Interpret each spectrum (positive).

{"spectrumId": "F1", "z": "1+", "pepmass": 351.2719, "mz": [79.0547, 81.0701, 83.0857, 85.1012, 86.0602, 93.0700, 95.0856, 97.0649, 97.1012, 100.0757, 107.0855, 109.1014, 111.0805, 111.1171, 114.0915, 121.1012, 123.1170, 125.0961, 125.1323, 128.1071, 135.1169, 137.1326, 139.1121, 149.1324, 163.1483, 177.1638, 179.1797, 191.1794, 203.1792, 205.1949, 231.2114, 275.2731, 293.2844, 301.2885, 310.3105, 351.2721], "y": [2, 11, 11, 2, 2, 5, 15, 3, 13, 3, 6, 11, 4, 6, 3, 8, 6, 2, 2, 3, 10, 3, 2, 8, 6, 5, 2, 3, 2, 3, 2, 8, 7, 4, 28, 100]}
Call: Fragments with one fitting formula: 163.1483 C12H19+, 149.1324 C11H17+, 139.1121 C9H15O+, 137.1326 C10H17+, 135.1169 C10H15+, 128.1071 C7H14NO+, 125.1323 C9H17+, 125.0961 C8H13O+, 123.1170 C9H15+, 121.1012 C9H13+, 114.0915 C6H12NO+, 111.1171 C8H15+, 111.0805 C7H11O+, 109.1014 C8H13+, 107.0855 C8H11+, 100.0757 C5H10NO+, 97.1012 C7H13+, 97.0649 C6H9O+, 95.0856 C7H11+, 93.0700 C7H9+, 86.0602 C4H8NO+, 85.1012 C6H13+, 83.0857 C6H11+, 81.0701 C6H9+, 79.0547 C6H7+. RT = 704 s

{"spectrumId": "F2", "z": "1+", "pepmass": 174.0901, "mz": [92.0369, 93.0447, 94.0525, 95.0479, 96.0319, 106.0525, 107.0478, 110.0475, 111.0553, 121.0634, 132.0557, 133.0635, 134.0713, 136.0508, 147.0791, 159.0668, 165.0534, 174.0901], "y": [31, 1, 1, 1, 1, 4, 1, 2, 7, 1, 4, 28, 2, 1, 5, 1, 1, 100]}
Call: Losses from the precursor: HCN to 147.0791. Fragments with one fitting formula: 134.0713 C7H8N3+, 132.0557 C7H6N3+. RT = 696 s

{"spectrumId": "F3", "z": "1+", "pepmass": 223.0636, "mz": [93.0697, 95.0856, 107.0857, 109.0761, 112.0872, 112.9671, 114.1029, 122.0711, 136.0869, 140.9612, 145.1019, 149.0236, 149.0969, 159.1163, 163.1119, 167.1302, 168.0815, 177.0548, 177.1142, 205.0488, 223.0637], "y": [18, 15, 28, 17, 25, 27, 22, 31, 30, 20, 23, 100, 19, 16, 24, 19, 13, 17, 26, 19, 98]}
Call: Fragments with one fitting formula: 136.0869 C7H10N3+, 122.0711 C6H8N3+, 109.0761 C6H9N2+, 107.0857 C8H11+, 95.0856 C7H11+, 93.0697 C7H9+. RT = 699 s

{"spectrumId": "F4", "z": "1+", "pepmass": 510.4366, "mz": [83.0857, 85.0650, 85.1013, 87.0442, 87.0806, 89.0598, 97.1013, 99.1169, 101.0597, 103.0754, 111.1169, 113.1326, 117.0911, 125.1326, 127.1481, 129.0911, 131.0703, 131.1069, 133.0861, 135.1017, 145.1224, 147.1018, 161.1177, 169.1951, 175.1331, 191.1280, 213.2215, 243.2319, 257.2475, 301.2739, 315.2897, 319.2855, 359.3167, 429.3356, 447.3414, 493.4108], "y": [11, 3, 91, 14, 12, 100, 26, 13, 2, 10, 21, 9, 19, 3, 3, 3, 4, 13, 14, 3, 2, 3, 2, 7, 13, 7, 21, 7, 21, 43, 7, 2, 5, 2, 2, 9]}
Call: [M+NH4]+ of C27H56O7; a weak lead is CCCCCCCCCCCCCCCOCCOCCOCCOCCOCCOCCO or something close to it. RT = 690 s.
Annotated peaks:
  83.0857 C6H11+
  85.1013 C6H13+
  87.0442 C4H7O2+
  87.0806 C5H11O+
  97.1013 C7H13+
  99.1169 C7H15+
  103.0754 C5H11O2+
  111.1169 C8H15+
  113.1326 C8H17+
  117.0911 C6H13O2+
  131.1069 C7H15O2+
  169.1951 C12H25+
  175.1331 C9H19O3+
  191.1280 C9H19O4+
  213.2215 C14H29O+
  243.2319 C15H31O2+
  257.2475 C16H33O2+
  493.4108 C27H57O7+ (NH3 lost)

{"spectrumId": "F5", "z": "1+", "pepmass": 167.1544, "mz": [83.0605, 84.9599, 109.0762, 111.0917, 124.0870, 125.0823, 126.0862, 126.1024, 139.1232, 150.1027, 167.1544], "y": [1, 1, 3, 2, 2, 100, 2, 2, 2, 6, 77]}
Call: Not annotated. RT = 701 s

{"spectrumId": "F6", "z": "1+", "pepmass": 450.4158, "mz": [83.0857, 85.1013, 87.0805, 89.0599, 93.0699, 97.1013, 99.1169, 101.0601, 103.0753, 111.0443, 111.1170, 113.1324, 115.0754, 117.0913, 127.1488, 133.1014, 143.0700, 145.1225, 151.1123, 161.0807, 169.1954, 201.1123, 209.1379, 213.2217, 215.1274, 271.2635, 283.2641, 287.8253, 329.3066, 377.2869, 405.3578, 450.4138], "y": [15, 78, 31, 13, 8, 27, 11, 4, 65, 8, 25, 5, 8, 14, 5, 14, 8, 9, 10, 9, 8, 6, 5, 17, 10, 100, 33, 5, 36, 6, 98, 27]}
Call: Losses from the precursor: C2H7N to 405.3578. Fragments with one fitting formula: 169.1954 C12H25+, 151.1123 C10H15O+, 145.1225 C8H17O2+, 143.0700 C7H11O3+, 133.1014 C10H13+, 127.1488 C9H19+, 117.0913 C6H13O2+, 115.0754 C6H11O2+, 111.1170 C8H15+, 111.0443 C6H7O2+, 103.0753 C5H11O2+, 99.1169 C7H15+, 97.1013 C7H13+, 93.0699 C7H9+, 89.0599 C4H9O2+, 87.0805 C5H11O+, 85.1013 C6H13+, 83.0857 C6H11+. RT = 696 s

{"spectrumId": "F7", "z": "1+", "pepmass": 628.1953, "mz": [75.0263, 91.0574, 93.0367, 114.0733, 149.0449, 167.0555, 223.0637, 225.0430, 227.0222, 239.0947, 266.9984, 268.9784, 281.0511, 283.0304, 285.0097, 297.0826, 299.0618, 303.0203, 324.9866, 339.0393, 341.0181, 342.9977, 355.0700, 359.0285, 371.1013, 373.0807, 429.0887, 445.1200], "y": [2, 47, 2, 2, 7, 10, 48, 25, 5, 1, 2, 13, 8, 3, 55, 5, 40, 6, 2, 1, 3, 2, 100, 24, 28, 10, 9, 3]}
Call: Reads as siloxane background ion. RT = 699 s

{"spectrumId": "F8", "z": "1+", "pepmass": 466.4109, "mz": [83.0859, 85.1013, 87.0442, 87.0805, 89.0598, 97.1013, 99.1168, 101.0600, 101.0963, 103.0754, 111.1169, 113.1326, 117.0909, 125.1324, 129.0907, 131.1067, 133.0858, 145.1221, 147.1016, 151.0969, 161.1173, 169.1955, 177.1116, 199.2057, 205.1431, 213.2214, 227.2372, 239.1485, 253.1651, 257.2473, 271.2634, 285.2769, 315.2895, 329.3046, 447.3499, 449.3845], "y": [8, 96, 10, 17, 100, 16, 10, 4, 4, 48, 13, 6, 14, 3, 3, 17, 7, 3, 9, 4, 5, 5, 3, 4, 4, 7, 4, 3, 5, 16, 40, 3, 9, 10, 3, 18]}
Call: Ion C25H56NO6+, likely [M+NH4]+ of C25H52O6; structure open. RT = 697 s.
Structure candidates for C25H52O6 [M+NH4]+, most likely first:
  CCCCCCCCCCCCOCC(C)OCC(C)OCC(C)OCCOCCO (0.14)
  none of these (0.86)
Annotated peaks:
  83.0859 C6H11+
  85.1013 C6H13+
  87.0442 C4H7O2+
  87.0805 C5H11O+
  97.1013 C7H13+
  99.1168 C7H15+
  103.0754 C5H11O2+
  111.1169 C8H15+
  113.1326 C8H17+
  117.0909 C6H13O2+
  131.1067 C7H15O2+
  147.1016 C7H15O3+
  161.1173 C8H17O3+
  169.1955 C12H25+
  205.1431 C10H21O4+
  213.2214 C14H29O+
  253.1651 C11H25O6+
  449.3845 C25H53O6+ (NH3 lost)

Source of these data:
Source given for the study: environmental samples
Instrument: Q Exactive
Study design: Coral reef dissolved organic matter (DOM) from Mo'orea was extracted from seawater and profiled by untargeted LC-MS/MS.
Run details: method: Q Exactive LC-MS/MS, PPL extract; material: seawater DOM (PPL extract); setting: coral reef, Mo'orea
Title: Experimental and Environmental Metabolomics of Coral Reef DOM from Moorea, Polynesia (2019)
